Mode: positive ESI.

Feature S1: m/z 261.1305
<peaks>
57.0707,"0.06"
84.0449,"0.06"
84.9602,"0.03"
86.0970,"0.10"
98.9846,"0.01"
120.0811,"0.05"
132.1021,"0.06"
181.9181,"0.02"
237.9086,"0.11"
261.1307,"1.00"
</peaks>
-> Likely inorganic or metal-containing ion. This scan alone may not settle the call. RT = 2.0 min

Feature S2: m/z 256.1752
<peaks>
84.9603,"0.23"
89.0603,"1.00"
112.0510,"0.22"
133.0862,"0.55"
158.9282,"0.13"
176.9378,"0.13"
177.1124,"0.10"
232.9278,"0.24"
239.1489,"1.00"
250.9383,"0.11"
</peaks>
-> [M+NH4]+ of C10H22O6, probably pentaethylene glycol, OCCOCCOCCOCCOCCO. RT = 2.0 min.
Peaks:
- 89.0603: C4H9O2+
- 133.0862: C6H13O3+
- 177.1124: C8H17O4+ (loss of C2H9NO2)
- 239.1489: C10H23O6+ (loss of NH3)
Candidates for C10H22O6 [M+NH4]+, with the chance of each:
- pentaethylene glycol, OCCOCCOCCOCCOCCO (0.74)
- none of these (0.26)

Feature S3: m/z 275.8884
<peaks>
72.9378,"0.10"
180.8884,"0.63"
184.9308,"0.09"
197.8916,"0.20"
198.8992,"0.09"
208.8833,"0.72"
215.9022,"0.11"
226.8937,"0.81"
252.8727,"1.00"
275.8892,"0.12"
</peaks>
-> Likely inorganic or metal-containing ion. RT = 2.0 min

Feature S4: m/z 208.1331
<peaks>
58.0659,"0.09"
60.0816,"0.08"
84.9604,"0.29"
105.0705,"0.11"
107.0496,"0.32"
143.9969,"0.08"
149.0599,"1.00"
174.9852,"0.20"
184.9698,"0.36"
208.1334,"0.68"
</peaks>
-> Composition C12H18NO2+; not identified further. This scan alone may not settle the call. RT = 2.0 min.
Peaks:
- 58.0659: C3H8N+
- 60.0816: C3H10N+
- 105.0705: C8H9+
- 107.0496: C7H7O+
- 149.0599: C9H9O2+ (loss of C3H9N)
- 208.1334: C12H18NO2+ (precursor)

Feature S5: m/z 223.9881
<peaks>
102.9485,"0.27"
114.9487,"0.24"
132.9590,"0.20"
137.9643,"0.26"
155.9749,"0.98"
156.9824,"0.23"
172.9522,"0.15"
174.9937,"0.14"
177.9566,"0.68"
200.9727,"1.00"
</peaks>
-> Likely inorganic or metal-containing ion. RT = 2.0 min

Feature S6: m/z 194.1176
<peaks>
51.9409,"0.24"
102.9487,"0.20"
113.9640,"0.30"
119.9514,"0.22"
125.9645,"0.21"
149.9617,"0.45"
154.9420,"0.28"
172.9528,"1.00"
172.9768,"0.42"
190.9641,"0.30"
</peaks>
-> Best ion formula, uncertain: C11H16NO2+. This scan alone may not settle the call. Much of the strong signal is not assigned to this ion. RT = 2.0 min

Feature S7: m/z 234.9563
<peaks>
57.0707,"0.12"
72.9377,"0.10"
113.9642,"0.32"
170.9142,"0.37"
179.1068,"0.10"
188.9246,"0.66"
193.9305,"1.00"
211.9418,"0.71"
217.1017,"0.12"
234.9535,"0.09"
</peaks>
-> Likely inorganic or metal-containing ion. RT = 2.0 min

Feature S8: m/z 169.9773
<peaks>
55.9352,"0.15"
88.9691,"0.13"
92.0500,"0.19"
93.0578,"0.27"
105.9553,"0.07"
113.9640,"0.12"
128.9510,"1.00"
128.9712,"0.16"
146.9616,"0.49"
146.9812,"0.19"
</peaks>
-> Likely inorganic or metal-containing ion. RT = 2.1 min

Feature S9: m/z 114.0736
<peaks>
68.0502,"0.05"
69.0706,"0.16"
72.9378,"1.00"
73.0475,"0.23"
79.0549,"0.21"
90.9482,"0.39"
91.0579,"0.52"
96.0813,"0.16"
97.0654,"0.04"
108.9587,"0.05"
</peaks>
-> Not annotated. RT = 2.1 min

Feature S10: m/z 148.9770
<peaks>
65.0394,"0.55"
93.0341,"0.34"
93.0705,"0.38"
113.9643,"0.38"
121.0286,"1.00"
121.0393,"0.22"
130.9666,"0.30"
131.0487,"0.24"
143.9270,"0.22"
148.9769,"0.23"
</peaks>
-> Neutral losses: H2O to 130.9666. RT = 2.1 min

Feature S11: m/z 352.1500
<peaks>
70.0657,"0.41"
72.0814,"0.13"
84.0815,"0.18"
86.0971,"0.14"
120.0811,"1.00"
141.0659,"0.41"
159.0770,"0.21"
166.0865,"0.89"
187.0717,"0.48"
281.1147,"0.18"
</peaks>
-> [M+H]+ of C16H21N3O6; a weak lead is Ala-Asp-Phe, CC(N)C(=O)NC(CC(=O)O)C(=O)NC(Cc1ccccc1)C(=O)O or something close to it. RT = 2.1 min.
Peaks:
- 70.0657: C4H8N+
- 72.0814: C4H10N+
- 84.0815: C5H10N+
- 86.0971: C5H12N+
- 120.0811: C8H10N+
- 141.0659: C6H9N2O2+
- 159.0770: C6H11N2O3+
- 166.0865: C9H12NO2+
- 187.0717: C7H11N2O4+
- 281.1147: C13H17N2O5+ (loss of C3H5NO)
Candidates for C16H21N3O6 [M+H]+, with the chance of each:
- Ala-Asp-Phe, CC(N)C(=O)NC(CC(=O)O)C(=O)NC(Cc1ccccc1)C(=O)O (0.67)
- none of these (0.33)

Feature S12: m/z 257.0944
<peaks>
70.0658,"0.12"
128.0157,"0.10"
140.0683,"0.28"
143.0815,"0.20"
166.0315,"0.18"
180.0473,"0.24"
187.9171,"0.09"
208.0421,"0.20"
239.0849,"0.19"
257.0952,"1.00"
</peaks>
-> Best ion formula, uncertain: C11H17N2O3S+. RT = 2.1 min

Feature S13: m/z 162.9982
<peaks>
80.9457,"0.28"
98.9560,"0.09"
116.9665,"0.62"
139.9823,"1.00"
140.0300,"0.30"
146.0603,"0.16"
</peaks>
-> Likely inorganic or metal-containing ion. This scan alone may not settle the call. RT = 2.1 min

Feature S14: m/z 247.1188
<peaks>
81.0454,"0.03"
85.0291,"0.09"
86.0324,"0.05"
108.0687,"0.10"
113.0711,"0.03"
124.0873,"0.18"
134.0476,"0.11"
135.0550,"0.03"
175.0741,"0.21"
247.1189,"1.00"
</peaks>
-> Tentatively 4-N-(2,6-dimethoxypyrimidin-4-yl)benzene-1,4-diamine, COc1cc(Nc2ccc(N)cc2)nc(OC)n1 (C12H14N4O2, [M+H]+). This scan alone may not settle the call. RT = 2.1 min.
Peaks:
- 81.0454: C4H5N2+
- 85.0291: C4H5O2+
- 108.0687: C6H8N2+•
- 113.0711: C5H9N2O+
- 124.0873: C6H10N3+
- 134.0476: C7H6N2O+•
- 135.0550: C7H7N2O+
- 175.0741: C9H9N3O+•
- 247.1189: C12H15N4O2+ (precursor)
Candidates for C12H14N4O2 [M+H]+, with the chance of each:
- 4-N-(2,6-dimethoxypyrimidin-4-yl)benzene-1,4-diamine, COc1cc(Nc2ccc(N)cc2)nc(OC)n1 (0.51)
- none of these (0.49)

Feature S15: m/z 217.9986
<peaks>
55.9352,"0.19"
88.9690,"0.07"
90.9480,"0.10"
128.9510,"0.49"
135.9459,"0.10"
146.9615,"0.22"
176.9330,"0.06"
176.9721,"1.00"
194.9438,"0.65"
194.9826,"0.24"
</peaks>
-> Likely inorganic or metal-containing ion. RT = 2.1 min

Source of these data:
Instrument: Q Exactive Plus
Preparation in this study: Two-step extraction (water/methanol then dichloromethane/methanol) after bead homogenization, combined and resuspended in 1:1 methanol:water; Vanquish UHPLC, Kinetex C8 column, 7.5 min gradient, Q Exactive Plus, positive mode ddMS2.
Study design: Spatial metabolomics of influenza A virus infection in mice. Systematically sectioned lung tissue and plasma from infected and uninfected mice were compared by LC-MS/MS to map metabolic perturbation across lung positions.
Run type: pooled QC
Method: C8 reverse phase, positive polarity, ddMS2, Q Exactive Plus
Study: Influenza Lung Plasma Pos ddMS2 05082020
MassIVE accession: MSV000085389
